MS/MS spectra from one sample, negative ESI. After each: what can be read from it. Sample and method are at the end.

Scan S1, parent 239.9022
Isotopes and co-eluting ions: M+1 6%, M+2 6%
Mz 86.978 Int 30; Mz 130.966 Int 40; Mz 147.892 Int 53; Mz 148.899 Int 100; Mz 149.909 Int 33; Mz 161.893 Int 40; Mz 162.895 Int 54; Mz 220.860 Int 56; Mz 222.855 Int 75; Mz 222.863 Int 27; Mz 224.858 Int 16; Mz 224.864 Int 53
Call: Likely inorganic or metal-containing ion. A better scan would help confirm this. Confidence 0.78. Elutes at 6 s. CE 15.

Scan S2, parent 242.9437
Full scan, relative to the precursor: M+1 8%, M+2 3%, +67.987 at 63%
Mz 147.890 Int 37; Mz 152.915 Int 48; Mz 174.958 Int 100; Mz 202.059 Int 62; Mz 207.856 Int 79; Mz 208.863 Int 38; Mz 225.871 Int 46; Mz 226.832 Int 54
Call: Likely inorganic or metal-containing ion. A better scan would help confirm this. Confidence 0.78. Elutes at 8 s. CE 15.

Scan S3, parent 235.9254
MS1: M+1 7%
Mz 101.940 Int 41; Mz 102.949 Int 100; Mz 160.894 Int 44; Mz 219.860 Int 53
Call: Likely inorganic or metal-containing ion. A better scan would help confirm this. Confidence 0.78. Elutes at 9 s. CE 15.

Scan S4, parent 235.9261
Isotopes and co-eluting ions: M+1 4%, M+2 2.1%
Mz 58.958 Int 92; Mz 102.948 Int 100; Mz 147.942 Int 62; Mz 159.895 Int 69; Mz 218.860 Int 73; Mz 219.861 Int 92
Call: Likely inorganic or metal-containing ion. A better scan would help confirm this. Confidence 0.78. Elutes at 32 s. CE 15.

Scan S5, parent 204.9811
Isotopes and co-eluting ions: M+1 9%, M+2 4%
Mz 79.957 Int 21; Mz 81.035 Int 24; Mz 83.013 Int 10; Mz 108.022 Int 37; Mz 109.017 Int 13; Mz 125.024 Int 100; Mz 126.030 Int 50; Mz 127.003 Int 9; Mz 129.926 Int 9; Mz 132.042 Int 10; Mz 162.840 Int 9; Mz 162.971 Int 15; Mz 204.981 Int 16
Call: C6H5O6S-; most likely C6H6O6S as [M-H]-. No structure assigned. Confidence 0.76. Elutes at 69 s. CE 15.
Possible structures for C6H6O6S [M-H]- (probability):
0.43 3-Hydroxy-2-methyl-4-pyrone sulfate, Cc1occc(=O)c1OS(=O)(=O)O
0.06 O=S(=O)(O)Oc1cc(O)cc(O)c1
0.51 not listed
Assigned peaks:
81.035 C5H5O- (loss of CO5S)
83.013 C4H3O2- (loss of C2H2O4S)
125.024 C6H5O3- (loss of SO3)
127.003 C5H3O4- (loss of CH2O2S)
162.971 C4H3O5S- (loss of C2H2O)
204.981 C6H5O6S- (precursor)

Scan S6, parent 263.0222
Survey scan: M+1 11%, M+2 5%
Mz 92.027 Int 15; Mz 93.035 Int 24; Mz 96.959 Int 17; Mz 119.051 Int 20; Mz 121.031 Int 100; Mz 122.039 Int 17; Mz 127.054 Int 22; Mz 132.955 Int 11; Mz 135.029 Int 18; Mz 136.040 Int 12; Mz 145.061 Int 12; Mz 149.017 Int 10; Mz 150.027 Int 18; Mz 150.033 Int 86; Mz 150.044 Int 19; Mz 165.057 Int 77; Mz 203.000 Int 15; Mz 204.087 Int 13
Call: No annotation. Elutes at 81 s. CE 15.

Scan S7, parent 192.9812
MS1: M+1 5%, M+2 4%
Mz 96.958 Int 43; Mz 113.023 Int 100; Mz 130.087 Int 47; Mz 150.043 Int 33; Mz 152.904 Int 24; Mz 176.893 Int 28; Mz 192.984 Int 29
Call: Ion formula C5H5O6S-; adduct and structure open. A better scan would help confirm this. Much of the strong signal is not assigned to this ion. Elutes at 84 s. CE 15.

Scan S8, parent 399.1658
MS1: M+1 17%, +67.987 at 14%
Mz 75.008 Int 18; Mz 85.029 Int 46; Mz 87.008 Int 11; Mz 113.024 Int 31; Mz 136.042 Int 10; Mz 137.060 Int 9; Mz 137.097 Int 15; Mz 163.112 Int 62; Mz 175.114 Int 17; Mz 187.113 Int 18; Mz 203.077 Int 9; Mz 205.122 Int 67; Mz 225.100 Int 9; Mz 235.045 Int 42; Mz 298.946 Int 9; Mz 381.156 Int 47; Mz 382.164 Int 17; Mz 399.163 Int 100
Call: Ion formula probably C19H27O9-. Confidence 0.79. Elutes at 171 s. CE 15.
Assigned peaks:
75.008 C2H3O3-
85.029 C4H5O2-
87.008 C3H3O3-
113.024 C5H5O3-
137.060 C8H9O2-
137.097 C9H13O-
163.112 C11H15O-
175.114 C12H15O-
187.113 C13H15O-
205.122 C13H17O2- (loss of C6H10O7)
235.045 C8H11O8- (loss of C11H16O)
381.156 C19H25O8- (loss of H2O)
399.163 C19H27O9- (precursor)

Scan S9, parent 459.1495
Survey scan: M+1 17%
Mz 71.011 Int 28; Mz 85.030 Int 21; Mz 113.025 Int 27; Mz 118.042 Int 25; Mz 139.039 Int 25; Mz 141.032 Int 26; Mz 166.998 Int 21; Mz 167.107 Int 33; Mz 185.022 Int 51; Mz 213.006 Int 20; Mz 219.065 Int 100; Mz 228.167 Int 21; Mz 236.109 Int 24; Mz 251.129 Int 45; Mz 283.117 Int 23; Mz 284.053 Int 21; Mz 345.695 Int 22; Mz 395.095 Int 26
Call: Ion formula probably C20H27O12-. Elutes at 183 s. CE 15.

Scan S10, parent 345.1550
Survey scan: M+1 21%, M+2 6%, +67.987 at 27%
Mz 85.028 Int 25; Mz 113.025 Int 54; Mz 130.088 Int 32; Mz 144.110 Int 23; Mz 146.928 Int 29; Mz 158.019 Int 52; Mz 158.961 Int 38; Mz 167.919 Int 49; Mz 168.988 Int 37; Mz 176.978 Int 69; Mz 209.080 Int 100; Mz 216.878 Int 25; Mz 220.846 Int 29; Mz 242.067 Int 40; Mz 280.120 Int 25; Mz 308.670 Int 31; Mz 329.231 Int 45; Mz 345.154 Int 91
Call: Ion formula probably C16H25O8-. A better scan would help confirm this. Much of the strong signal is not assigned to this ion. Elutes at 249 s. CE 15.

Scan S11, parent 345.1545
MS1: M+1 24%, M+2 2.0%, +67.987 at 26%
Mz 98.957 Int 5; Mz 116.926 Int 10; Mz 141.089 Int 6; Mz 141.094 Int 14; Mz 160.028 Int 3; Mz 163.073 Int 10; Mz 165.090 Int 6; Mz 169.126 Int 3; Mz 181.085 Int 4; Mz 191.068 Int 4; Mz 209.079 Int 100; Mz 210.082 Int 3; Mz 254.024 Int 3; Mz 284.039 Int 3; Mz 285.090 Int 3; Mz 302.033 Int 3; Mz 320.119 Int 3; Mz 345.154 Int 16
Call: Ion formula probably C16H25O8-. A better scan would help confirm this. Much of the strong signal is not assigned to this ion. Elutes at 256 s. CE 15.

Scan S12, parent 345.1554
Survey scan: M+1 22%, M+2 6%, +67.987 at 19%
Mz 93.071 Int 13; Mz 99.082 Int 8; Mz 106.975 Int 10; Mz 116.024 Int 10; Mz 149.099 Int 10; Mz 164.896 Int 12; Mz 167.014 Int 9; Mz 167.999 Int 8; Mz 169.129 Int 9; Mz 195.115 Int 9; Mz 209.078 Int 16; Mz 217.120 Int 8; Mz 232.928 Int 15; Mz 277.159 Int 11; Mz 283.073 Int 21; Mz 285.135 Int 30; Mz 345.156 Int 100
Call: Ion formula probably C16H25O8-. A better scan would help confirm this. Elutes at 263 s. CE 15.

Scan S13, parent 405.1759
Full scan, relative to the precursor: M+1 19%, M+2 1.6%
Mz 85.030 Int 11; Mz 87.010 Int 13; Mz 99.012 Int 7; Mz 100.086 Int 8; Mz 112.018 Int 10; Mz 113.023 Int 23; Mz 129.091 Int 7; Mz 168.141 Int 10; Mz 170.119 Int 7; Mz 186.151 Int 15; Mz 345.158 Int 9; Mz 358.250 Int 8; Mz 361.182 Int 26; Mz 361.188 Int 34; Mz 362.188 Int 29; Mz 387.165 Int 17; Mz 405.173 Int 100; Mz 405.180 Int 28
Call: Ion formula probably C18H29O10-. A better scan would help confirm this. Elutes at 296 s. CE 15.

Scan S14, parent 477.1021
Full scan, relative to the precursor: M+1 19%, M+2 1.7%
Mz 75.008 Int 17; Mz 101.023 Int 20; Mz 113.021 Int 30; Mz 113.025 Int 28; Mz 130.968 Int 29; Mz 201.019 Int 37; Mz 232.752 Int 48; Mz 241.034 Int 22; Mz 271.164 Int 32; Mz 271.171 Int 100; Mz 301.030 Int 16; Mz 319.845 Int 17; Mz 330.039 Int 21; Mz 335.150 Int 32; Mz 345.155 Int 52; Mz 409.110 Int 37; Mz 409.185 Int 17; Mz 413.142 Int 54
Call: Ion formula probably C22H21O12-. A better scan would help confirm this. Much of the strong signal is not assigned to this ion. Elutes at 305 s. CE 15.

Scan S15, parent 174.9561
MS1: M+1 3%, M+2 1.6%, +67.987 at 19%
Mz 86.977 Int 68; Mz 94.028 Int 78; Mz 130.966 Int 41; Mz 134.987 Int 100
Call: Ion formula CH5O6P2-; adduct and structure open. A better scan would help confirm this. Much of the strong signal is not assigned to this ion. Elutes at 312 s. CE 15.

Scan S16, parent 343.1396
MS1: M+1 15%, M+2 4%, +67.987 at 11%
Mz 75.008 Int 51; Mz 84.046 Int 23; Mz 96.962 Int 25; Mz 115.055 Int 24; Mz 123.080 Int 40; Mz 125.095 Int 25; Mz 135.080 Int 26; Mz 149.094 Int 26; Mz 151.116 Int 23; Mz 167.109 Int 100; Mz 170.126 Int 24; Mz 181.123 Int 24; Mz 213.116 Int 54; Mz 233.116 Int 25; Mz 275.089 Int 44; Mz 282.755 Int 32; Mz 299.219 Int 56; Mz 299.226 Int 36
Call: Ion formula probably C16H23O8-. Elutes at 402 s. CE 15.

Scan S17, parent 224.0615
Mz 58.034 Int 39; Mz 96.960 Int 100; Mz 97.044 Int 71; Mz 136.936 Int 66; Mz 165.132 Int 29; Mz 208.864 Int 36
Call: Ion formula probably C7H14NO5S-. A better scan would help confirm this. Much of the strong signal is not assigned to this ion. Elutes at 453 s. CE 15.

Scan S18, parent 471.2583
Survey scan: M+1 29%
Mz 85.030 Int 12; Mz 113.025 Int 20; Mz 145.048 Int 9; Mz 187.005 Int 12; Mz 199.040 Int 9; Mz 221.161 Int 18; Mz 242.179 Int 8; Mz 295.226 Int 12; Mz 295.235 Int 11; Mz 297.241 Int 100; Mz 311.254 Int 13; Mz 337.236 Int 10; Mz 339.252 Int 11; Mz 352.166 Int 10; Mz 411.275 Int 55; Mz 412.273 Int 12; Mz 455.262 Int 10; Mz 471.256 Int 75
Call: Neutral losses: C6H8O6 to 295.226. Low-mass fragments fit 113.025 C5H5O3-, 85.030 C4H5O2-. Possible markers: 113.025 (hexuronic acid or hexose fragment). Elutes at 459 s. CE 15.

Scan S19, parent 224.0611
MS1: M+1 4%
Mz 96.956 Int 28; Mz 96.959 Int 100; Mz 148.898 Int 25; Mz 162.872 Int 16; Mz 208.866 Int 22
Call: C7H14NO5S-; most likely C7H15NO5S as [M-H]-. No structure assigned. A better scan would help confirm this. Confidence 0.73. Elutes at 469 s. CE 15.
Assigned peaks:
96.959 HO4S- (loss of C7H13NO)

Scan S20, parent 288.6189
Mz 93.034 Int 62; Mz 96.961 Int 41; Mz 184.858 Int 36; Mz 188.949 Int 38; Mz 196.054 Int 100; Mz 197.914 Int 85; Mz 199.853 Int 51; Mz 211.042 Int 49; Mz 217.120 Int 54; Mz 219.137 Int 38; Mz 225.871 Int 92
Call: Likely multiply charged ion. Another ion of the same compound would help confirm this. Confidence 0.90. Elutes at 481 s. CE 15.

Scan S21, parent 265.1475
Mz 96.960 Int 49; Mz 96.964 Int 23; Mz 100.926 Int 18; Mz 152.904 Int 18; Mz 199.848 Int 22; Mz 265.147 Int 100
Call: Ion formula C12H25O4S-; adduct and structure open. A better scan would help confirm this. The spectrum may be mixed. Elutes at 562 s. CE 15.

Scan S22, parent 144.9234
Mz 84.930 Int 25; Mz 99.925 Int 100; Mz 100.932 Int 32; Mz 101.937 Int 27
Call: Likely inorganic or metal-containing ion. A better scan would help confirm this. Confidence 0.77. The spectrum may be mixed. Elutes at 563 s. CE 15.

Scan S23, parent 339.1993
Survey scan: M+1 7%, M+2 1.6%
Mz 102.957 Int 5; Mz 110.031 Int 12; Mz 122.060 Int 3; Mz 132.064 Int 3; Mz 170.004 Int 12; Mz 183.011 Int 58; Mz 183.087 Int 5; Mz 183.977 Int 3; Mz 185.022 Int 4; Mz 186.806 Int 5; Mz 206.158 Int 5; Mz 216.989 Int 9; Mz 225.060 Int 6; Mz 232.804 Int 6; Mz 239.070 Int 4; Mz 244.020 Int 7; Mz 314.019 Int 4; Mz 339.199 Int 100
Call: C19H31O3S-; most likely C19H32O3S as [M-H]-. No structure assigned. Confidence 0.70. Elutes at 640 s. CE 15.
Possible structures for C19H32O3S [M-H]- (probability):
0.38 4-tridecylbenzenesulfonic acid, CCCCCCCCCCCCCc1ccc(S(=O)(=O)O)cc1
0.62 not listed
Assigned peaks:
183.011 C8H7O3S- (loss of C11H24)
225.060 C11H13O3S- (loss of C8H18)
339.199 C19H31O3S- (precursor)

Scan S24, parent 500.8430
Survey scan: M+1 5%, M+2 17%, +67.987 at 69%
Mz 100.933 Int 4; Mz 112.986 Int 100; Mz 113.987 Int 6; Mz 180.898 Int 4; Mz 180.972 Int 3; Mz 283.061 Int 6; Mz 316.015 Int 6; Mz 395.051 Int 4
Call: Likely inorganic or metal-containing ion. A better scan would help confirm this. Confidence 0.78. Elutes at 753 s. CE 15.

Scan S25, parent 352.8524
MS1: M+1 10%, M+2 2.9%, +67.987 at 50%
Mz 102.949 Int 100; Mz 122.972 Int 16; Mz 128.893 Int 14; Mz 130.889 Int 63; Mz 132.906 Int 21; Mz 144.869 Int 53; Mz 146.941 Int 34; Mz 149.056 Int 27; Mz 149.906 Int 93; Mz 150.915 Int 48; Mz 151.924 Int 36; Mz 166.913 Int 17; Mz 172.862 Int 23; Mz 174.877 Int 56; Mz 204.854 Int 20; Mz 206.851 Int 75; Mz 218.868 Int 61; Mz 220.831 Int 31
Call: Likely inorganic or metal-containing ion. A better scan would help confirm this. Confidence 0.78. Elutes at 825 s. CE 15.

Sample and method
Mass spectrometer: Waters SYNAPT G2-S
